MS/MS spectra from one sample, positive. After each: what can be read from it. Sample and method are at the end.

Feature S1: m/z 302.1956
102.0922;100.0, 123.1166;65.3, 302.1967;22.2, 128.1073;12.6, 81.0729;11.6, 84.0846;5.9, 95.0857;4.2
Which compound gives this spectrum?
Likely formula C15H27NO5 ([M+H]+, ion C15H28NO5+). A better scan would help confirm this. (p = 0.91). It comes off at 0.7 min.
Peak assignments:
  302.1967 = precursor
  128.1073 = C7H14NO+
  123.1166 = C9H15+
  102.0922 = C5H12NO+
  95.0857 = C7H11+
Structure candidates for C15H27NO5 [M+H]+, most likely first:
  30% CC1(C)CC(O)CC(C)(C)N1CCOC(=O)CCC(=O)O
  27% CC1(C)CC(OC(=O)CCC(=O)O)CC(C)(C)N1CCO
  43% something else

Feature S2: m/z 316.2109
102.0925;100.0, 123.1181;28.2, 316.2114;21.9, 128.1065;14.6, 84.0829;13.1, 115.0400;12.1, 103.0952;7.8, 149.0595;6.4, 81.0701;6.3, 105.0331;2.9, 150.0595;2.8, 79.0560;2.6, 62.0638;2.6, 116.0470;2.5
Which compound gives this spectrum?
Ion formula C16H30NO5+; adduct and structure open. A better scan would help confirm this. It comes off at 2.2 min.

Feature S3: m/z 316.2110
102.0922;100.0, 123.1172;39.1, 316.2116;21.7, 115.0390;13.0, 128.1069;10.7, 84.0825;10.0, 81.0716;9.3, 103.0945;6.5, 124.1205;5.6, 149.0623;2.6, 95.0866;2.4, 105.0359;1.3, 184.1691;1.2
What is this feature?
Likely formula C16H29NO5 ([M+H]+, ion C16H30NO5+). A better scan would help confirm this. (p = 0.80). It comes off at 2.3 min.
Peak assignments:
  316.2116 = precursor
  128.1069 = C7H14NO+
  123.1172 = C9H15+
  115.0390 = C5H7O3+
  102.0922 = C5H12NO+
Structure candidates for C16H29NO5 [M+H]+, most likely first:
  15% COC(=O)CCC(=O)OCCN1C(C)(C)CC(O)CC1(C)C
  4% COC(=O)CCC(=O)OC1CC(C)(C)N(CCO)C(C)(C)C1 (in silico)
  81% something else

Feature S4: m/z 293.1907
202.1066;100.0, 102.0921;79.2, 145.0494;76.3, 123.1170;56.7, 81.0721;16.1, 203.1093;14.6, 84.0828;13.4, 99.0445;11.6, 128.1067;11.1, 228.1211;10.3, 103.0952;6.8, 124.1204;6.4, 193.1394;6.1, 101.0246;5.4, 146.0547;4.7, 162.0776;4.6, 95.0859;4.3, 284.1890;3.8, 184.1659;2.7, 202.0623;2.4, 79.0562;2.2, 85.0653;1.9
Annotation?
Fragments with one fitting formula: 123.1170 C9H15+, 102.0921 C5H12NO+. No formula scored well. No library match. It comes off at 2.6 min.

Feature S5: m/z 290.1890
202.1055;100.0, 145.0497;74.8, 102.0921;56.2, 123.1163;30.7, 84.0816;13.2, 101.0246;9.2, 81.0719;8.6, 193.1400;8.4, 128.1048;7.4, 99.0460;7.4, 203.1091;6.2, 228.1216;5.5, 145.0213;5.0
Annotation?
Fragments with one fitting formula: 123.1163 C9H15+, 102.0921 C5H12NO+, 84.0816 C5H10N+. No formula scored well. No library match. It comes off at 2.9 min.

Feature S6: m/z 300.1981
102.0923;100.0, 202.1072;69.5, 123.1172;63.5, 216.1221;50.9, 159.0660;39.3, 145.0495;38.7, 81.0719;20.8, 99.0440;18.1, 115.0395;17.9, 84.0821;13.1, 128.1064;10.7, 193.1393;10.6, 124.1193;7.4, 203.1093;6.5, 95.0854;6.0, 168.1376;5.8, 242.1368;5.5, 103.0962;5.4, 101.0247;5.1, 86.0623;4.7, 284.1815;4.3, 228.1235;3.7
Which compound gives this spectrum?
Probably not a sample metabolite as such: magnesium adduct ion, MgC12H31NO4Na+. (p = 0.56). It comes off at 2.9 min.

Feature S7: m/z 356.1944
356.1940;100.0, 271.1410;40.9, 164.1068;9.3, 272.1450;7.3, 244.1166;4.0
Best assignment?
Likely formula C18H27N3O3 ([M+Na]+, ion C18H27N3NaO3+). This ion alone may not settle the call. (p = 0.85). It comes off at 3.0 min.
Peak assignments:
  356.1940 = precursor
  271.1410 = C14H20N2NaO2+ loss of C4H7NO
  164.1068 = C10H14NO+

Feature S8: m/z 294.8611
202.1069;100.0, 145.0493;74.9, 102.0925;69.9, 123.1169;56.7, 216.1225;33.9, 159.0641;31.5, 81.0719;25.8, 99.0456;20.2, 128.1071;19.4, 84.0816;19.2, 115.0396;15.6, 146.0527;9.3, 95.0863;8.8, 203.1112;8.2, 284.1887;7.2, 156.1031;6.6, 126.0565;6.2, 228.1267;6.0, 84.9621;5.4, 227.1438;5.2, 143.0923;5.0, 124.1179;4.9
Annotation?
Fragments with one fitting formula: 84.0816 C5H10N+. Possible markers: 84.0816 (lysine or pipecolate immonium). No formula scored well. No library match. It comes off at 3.1 min.

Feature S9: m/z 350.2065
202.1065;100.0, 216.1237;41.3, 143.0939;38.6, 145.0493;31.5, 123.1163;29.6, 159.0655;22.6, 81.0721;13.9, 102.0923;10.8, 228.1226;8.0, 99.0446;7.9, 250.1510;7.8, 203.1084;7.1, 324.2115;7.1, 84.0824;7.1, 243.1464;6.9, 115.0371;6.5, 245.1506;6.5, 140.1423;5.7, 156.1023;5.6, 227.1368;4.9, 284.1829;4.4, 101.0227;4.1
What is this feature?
Likely formula C18H27N3O4 ([M+H]+, ion C18H28N3O4+). A better scan would help confirm this. (p = 0.72). It comes off at 3.1 min.
Peak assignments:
  245.1506 = C11H21N2O4+
  228.1226 = C11H18NO4+
  216.1237 = C10H18NO4+
  202.1065 = C9H16NO4+
  159.0655 = C7H11O4+
  156.1023 = C8H14NO2+
  145.0493 = C6H9O4+
  140.1423 = C9H18N+
  123.1163 = C9H15+
  102.0923 = C5H12NO+
  101.0227 = C4H5O3+
  99.0446 = C5H7O2+
Structure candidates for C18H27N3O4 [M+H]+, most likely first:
  6% Leu-Ala-Phe, CC(C)CC(N)C(=O)NC(C)C(=O)NC(Cc1ccccc1)C(=O)O
  6% Phe-Ala-Ile, CCC(C)C(NC(=O)C(C)NC(=O)C(N)Cc1ccccc1)C(=O)O
  4% Phe-Ile-Ala, CCC(C)C(NC(=O)C(N)Cc1ccccc1)C(=O)NC(C)C(=O)O
  4% Ala-Phe-Leu, CC(C)CC(NC(=O)C(Cc1ccccc1)NC(=O)C(C)N)C(=O)O
  4% Phe-Leu-Ala, CC(C)CC(NC(=O)C(N)Cc1ccccc1)C(=O)NC(C)C(=O)O
  76% something else

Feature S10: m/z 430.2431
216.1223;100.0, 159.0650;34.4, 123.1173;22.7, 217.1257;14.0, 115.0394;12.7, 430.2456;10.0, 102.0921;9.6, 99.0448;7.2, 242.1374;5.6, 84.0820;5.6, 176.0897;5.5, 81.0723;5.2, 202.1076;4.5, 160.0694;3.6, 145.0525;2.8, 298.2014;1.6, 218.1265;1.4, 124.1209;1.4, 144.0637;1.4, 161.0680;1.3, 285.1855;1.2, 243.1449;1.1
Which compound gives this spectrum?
Likely COC(=O)CCC(=O)OCCN1C(C)(C)CC(OC(=O)CCC(=O)OC)CC1(C)C (C21H35NO8, [M+H]+). Class: Carboxylic acids and derivatives. (p = 0.78). It comes off at 3.4 min.
Peak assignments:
  430.2456 = precursor
  242.1374 = C12H20NO4+
  216.1223 = C10H18NO4+
  202.1076 = C9H16NO4+
  159.0650 = C7H11O4+ (piece *CCOC(=O)CCC(=O)OC)
  123.1173 = C9H15+
  115.0394 = C5H7O3+ (piece *C(=O)CCC(=O)OC)
  102.0921 = C5H12NO+
  99.0448 = C5H7O2+
Structure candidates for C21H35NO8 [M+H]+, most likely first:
  78% COC(=O)CCC(=O)OCCN1C(C)(C)CC(OC(=O)CCC(=O)OC)CC1(C)C
  22% something else

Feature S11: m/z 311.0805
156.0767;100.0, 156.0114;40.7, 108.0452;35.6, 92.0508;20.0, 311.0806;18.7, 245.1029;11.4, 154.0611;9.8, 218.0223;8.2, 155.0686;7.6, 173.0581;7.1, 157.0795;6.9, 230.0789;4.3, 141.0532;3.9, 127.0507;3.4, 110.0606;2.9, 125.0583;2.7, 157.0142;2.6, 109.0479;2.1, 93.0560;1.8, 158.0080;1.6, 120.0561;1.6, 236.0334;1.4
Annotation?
Likely Sulfadimethoxine, COc1cc(NS(=O)(=O)c2ccc(N)cc2)nc(OC)n1 (C12H14N4O4S, [M+H]+). Class: Benzene and substituted derivatives. (p = 0.79). It comes off at 3.8 min.
Peak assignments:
  311.0806 = precursor
  245.1029 = C12H13N4O2+ loss of H2O2S
  218.0223 = C6H8N3O4S+ (piece *S(=O)(=O)Nc1cc(OC)nc(OC)n1)
  156.0767 = C6H10N3O2+ (piece *Nc1cc(OC)nc(OC)n1)
  156.0114 = C6H6NO2S+ (piece *S(=O)(=O)c1ccc(N)cc1)
  154.0611 = C6H8N3O2+ (piece *Nc1cc(OC)nc(OC)n1)
  108.0452 = C6H6NO+
Structure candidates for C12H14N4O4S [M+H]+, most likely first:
  79% Sulfadimethoxine, COc1cc(NS(=O)(=O)c2ccc(N)cc2)nc(OC)n1
  9% sulphamoprine, COc1cc(OC)nc(NS(=O)(=O)c2ccc(N)cc2)n1
  5% Sulfadoxine, COc1ncnc(NS(=O)(=O)c2ccc(N)cc2)c1OC
  7% something else

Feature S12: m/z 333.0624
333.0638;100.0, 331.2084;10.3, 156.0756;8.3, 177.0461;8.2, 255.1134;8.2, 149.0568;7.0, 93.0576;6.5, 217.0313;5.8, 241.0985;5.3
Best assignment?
Tentative composition C12H14N4NaO4S+. A better scan would help confirm this. It comes off at 3.8 min.

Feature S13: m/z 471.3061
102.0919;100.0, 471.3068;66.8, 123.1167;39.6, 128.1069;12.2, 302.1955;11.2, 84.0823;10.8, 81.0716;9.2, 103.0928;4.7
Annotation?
Likely formula C24H42N2O7 ([M+H]+, ion C24H43N2O7+). (p = 0.80). It comes off at 4.6 min.
Peak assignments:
  471.3068 = precursor
  302.1955 = C15H28NO5+
  128.1069 = C7H14NO+
  123.1167 = C9H15+
  102.0919 = C5H12NO+

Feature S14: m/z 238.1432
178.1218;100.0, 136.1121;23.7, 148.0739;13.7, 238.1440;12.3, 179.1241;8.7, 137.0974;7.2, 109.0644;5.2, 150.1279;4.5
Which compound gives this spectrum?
Likely formula C13H19NO3 ([M+H]+, ion C13H20NO3+). (p = 0.86). It comes off at 4.9 min.
Peak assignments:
  238.1440 = precursor
  178.1218 = C11H16NO+ loss of C2H4O2
  150.1279 = C10H16N+ loss of C3H4O3
  136.1121 = C9H14N+
  109.0644 = C7H9O+

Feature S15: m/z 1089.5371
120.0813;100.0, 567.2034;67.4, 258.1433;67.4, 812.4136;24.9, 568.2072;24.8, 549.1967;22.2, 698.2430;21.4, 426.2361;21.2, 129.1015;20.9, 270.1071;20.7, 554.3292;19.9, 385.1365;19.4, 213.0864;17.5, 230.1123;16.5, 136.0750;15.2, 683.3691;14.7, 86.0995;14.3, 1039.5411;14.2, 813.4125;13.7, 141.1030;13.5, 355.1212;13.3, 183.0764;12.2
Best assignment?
Fragments with one fitting formula: 141.1030 C7H13N2O+, 120.0813 C8H10N+. Possible markers: 120.0813 (phenylalanine immonium). No formula scored well. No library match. It comes off at 5.1 min.

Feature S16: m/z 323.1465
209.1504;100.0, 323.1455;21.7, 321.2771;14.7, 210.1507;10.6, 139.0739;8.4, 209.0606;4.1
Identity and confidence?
Ion formula C15H24NaO6+; adduct and structure open. A better scan would help confirm this. (p = 0.90). It comes off at 5.4 min.
Peak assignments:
  323.1455 = precursor
  209.1504 = C11H22NaO2+
  139.0739 = C6H12NaO2+

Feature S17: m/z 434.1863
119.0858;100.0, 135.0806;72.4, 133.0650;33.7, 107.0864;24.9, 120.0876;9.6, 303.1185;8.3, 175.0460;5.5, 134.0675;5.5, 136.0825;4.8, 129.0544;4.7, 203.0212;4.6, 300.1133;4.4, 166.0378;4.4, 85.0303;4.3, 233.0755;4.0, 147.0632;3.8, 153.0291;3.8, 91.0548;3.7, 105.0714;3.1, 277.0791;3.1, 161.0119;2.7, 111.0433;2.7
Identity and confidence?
Fragments with one fitting formula: 135.0806 C9H11O+, 119.0858 C9H11+. No formula scored well. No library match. It comes off at 5.8 min.

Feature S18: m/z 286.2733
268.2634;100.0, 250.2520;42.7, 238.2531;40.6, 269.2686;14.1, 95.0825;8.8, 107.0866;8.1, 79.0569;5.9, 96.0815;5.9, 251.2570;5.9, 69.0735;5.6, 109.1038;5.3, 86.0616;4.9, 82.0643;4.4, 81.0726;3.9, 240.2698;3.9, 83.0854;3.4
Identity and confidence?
Likely formula C17H35NO2 ([M+H]+, ion C17H36NO2+). Class: Organooxygen compounds. (p = 0.97). It comes off at 5.8 min.
Peak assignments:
  268.2634 = C17H34NO+ loss of H2O
  250.2520 = C17H32N+ loss of 2 H2O
  238.2531 = C16H32N+ loss of CH4O2
  96.0815 = C6H10N+
  82.0643 = C5H8N+

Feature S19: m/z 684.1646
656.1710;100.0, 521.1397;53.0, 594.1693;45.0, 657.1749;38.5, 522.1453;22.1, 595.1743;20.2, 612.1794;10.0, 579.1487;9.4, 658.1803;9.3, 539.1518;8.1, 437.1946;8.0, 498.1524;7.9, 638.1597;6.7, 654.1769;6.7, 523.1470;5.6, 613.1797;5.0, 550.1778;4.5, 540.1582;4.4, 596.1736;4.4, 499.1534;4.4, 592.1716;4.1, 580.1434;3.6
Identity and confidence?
Mass differences fit CO to 656.1710. Ranked ion formulas (unconfirmed): C24H35N3O18P+ (score 0.12, explains 81%). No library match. It comes off at 5.8 min.

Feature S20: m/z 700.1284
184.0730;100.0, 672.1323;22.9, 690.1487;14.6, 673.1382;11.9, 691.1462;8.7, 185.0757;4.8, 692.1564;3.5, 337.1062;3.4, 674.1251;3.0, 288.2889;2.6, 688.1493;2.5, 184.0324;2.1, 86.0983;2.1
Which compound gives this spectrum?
Mass differences fit CO to 672.1323. Ranked ion formulas (unconfirmed): C24H28F2N3O19+ (score 0.99, explains 57%). The first would be C24H27F2N3O19 as [M+H]+. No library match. It comes off at 5.9 min.

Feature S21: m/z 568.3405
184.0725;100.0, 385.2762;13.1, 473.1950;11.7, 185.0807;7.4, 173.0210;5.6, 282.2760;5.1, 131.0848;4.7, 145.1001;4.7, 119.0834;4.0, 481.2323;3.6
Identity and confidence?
Likely formula C30H50NO7P ([M+H]+, ion C30H51NO7P+). Class: Glycerophospholipids. (p = 0.84). It comes off at 6.2 min.
Peak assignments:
  385.2762 = C28H35N+•
  185.0807 = C9H13O4+
  173.0210 = C3H10O6P+
  131.0848 = C10H11+

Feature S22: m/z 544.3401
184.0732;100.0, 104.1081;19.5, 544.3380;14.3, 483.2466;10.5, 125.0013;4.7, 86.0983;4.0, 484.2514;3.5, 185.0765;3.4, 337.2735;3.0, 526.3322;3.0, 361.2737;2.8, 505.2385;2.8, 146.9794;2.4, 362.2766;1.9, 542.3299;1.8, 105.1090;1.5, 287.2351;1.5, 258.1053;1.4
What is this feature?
Likely the lipid LPC 20:4 (C28H50NO7P, [M+H]+). A better scan would help confirm this. (p = 0.74). It comes off at 6.3 min.

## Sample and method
Organism or sample type: Mus musculus
Instrument: impact
Preparation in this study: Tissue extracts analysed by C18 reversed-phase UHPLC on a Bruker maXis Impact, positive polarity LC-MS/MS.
Method: C18 RP-UHPLC positive maXis Impact
Material: vagina
